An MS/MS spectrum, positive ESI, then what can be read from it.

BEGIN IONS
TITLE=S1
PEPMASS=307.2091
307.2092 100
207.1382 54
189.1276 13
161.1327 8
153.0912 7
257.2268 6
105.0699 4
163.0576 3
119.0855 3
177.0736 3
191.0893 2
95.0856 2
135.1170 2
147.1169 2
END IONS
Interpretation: By mass alone: 161.1327 C12H17+, 119.0855 C9H11+, 105.0699 C8H9+. No confident formula. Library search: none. Eluted at 651 s.

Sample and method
Instrument: Q Exactive
Run type: blank
Project: Moorea2021 Diel PearlJam Recharge
